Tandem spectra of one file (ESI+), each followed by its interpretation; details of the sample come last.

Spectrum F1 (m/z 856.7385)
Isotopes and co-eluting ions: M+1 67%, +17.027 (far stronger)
95.085 39 C7H11+
97.101 15 C7H13+
109.101 21 C8H13+
121.102 19 C9H13+
123.117 14 C9H15+
135.117 23 C10H15+
250.253 100 C17H32N+
374.963 16
529.058 12
537.484 13
588.576 15
591.537 16 C41H69NO+•
856.745 41 C54H98NO6+ (precursor)
Ion formula probably C54H98NO6+. (p = 0.67). Elutes at 20.7 min. Collision energy 30.

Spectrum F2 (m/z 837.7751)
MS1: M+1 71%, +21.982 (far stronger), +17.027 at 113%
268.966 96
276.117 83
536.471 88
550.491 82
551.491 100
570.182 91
Ion formula probably C52H102NO6+. What was isolated is the M+1 isotope of that ion. Elutes at 20.7 min. Collision energy 30.

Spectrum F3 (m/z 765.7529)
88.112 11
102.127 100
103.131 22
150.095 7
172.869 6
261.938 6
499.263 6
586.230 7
Ion formula probably C49H98NO4+. What was isolated is the M+1 isotope of that ion. (p = 0.68). Elutes at 20.7 min. Collision energy 30.

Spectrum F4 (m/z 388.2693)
88.112 100 C5H14N+
89.059 19 C4H9O2+
102.128 45 C6H16N+
105.096 18
Ion formula probably C20H38NO6+. (p = 0.89). Elutes at 20.7 min. Collision energy 30.

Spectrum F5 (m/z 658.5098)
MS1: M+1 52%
88.112 17
89.059 87 C4H9O2+
133.086 100 C6H13O3+
177.113 38 C8H17O4+
459.281 19
609.930 15
Ion C33H72NO11+, likely [M+NH4]+ of C33H68O11; structure open. Class: Organooxygen compounds. (p = 0.77). Elutes at 20.7 min. Collision energy 30.
Possible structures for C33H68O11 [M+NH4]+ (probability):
  C13-Alcohol-10-ethoxylate, CCCCCCCCCCCCCOCCOCCOCCOCCOCCOCCOCCOCCOCCOCCO (23%)
  CCCCCCCCCCCC(C)OCCOCCOCCOCCOCCOCCOCCOCCOCCOCCO (20%)
  CC(C)CCCCCCCCCCOCCOCCOCCOCCOCCOCCOCCOCCOCCOCCO (5%)
  not listed (52%)

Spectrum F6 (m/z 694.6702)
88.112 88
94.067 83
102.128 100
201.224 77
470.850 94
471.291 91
Ion formula probably C44H88NO4+. This scan alone may not settle the call. Elutes at 20.7 min. Collision energy 30.

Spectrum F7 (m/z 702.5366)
89.060 100 C4H9O2+
133.085 85 C6H13O3+
177.113 26 C8H17O4+
317.024 18
484.096 17
Ion C35H76NO12+, likely [M+NH4]+ of C35H72O12; structure open. Class: Organooxygen compounds. (p = 0.80). Elutes at 20.7 min. Collision energy 30.
Possible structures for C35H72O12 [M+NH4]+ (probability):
  CCCCCCCCCCCCCOCCOCCOCCOCCOCCOCCOCCOCCOCCOCCOCCO (49%)
  CC(C)CCCCCCCCCCOCCOCCOCCOCCOCCOCCOCCOCCOCCOCCOCCO (3%)
  not listed (48%)

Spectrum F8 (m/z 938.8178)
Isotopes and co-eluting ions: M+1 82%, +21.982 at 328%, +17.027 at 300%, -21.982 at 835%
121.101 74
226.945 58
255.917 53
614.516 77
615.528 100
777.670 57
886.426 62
Ion formula probably C60H108NO6+. Some main peaks are unassigned, so the spectrum may be mixed. Elutes at 20.7 min. Collision energy 30.

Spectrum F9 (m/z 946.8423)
102.128 100
107.086 49
109.101 80 C8H13+
116.143 42
121.101 43 C9H13+
135.117 57 C10H15+
156.017 34
170.881 33
331.789 42
627.538 51
633.547 49
Ion formula probably C59H112NO7+. (p = 0.55) The spectrum may be mixed. Elutes at 20.7 min. Collision energy 30.

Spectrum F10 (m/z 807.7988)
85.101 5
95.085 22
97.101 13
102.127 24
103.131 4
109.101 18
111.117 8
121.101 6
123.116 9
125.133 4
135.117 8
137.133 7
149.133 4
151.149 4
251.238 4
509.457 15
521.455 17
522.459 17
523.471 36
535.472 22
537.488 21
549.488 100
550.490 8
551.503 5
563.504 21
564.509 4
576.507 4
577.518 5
Fragments with one fitting formula: 135.117 C10H15+, 123.116 C9H15+, 121.101 C9H13+, 111.117 C8H15+, 109.101 C8H13+, 102.127 C6H16N+, 97.101 C7H13+, 95.085 C7H11+. The spectrum may be mixed. Elutes at 20.7 min. Collision energy 30.

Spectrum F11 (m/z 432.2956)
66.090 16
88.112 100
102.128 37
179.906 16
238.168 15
Fragments with one fitting formula: 102.128 C6H16N+, 88.112 C5H14N+. The spectrum may be mixed. Elutes at 20.7 min. Collision energy 30.

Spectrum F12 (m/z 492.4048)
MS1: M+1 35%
60.081 2
88.112 10 C5H14N+
102.127 100 C6H16N+
328.133 2
353.008 2
403.429 2
Ion formula probably C30H54NO4+. (p = 0.65). Elutes at 20.7 min. Collision energy 30.

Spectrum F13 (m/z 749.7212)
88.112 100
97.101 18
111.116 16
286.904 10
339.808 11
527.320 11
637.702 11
Fragments with one fitting formula: 111.116 C8H15+, 97.101 C7H13+, 88.112 C5H14N+. Elutes at 20.7 min. Collision energy 30.

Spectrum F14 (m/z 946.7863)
102.127 100
103.131 13
109.101 14 C8H13+
451.881 10
603.529 16
631.568 22 C44H73NO+•
633.543 22 C40H73O5+
733.215 11
749.935 13
Ion formula probably C61H104NO6+. (p = 0.75). Elutes at 20.7 min. Collision energy 30.

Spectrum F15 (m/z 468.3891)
88.112 45
89.059 100
102.127 25
133.086 84
164.153 25
200.892 20
283.174 45 C12H27O7+ loss of C12H27N
331.703 22
Ion formula probably C24H54NO7+. Class: Organooxygen compounds. (p = 0.77). Elutes at 20.7 min. Collision energy 30.

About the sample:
Organism: Caenorhabditis elegans
MS platform: Thermo Orbitrap ID-X Tribrid
Method: positive mode lipidomics, C18
Genotype: wild type
Medium: NGM plates with OP50, 51 mM NaCl
Time: day 1 adult
Material: whole worms (day 1 adults)
Sample: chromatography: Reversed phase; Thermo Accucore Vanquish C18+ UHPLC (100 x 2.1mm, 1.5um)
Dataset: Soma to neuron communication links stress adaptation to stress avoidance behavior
